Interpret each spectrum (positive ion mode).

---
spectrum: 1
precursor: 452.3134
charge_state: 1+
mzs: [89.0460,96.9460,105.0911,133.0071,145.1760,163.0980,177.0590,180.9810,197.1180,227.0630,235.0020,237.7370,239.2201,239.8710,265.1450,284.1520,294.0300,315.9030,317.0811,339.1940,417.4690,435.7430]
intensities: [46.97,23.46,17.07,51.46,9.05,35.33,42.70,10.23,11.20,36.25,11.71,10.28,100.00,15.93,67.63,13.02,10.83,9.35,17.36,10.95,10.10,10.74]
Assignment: Low-mass fragments fit 163.0980 C8H11N4+, 105.0911 C5H13O2+. tR 329 s.

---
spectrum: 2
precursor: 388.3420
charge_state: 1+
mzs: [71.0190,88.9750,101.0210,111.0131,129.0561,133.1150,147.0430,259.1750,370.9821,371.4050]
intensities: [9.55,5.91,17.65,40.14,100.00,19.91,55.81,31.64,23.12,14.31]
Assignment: Tentative composition C22H46NO4+. Another ion of the same compound would help confirm this. tR 329 s.

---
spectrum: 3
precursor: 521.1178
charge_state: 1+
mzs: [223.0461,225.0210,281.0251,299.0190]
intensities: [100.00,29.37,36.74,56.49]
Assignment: Reads as siloxane background ion. This scan alone may not settle the call. tR 325 s.

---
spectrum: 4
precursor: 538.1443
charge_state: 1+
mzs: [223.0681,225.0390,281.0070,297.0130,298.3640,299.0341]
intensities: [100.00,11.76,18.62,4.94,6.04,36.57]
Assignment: Reads as siloxane background ion. This scan alone may not settle the call. tR 326 s.

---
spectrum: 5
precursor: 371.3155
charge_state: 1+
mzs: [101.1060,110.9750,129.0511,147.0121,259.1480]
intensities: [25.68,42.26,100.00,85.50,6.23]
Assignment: The ion is C22H43O4+. This scan alone may not settle the call. Much of the strong signal is not assigned to this ion. tR 327 s.

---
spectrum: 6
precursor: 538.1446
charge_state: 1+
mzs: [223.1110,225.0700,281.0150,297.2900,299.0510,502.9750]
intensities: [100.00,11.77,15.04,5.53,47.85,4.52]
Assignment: Reads as siloxane background ion. This scan alone may not settle the call. tR 322 s.

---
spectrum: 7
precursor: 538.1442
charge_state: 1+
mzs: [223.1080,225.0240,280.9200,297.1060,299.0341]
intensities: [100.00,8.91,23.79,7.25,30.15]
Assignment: Reads as siloxane background ion. This scan alone may not settle the call. tR 330 s.

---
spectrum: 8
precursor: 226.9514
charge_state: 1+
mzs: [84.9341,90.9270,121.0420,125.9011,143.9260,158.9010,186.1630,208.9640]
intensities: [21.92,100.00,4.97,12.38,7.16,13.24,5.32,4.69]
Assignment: Reads as inorganic or metal-containing ion. tR 328 s.

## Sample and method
Sample origin: Komagataella phaffii
Acquired on: Orbitrap ID-X
Study design: Lipidomics of the yeast Komagataella phaffii by reverse-phase LC-MS/MS and MSn on an Orbitrap ID-X. The data set serves lipid annotation using MS3 fragmentation; no experimental groups are compared.
Material: yeast cells
Method: reverse phase, positive mode, MSn (MS3) on Orbitrap ID-X
Title: Komagataella phaffii lipids RP IDX
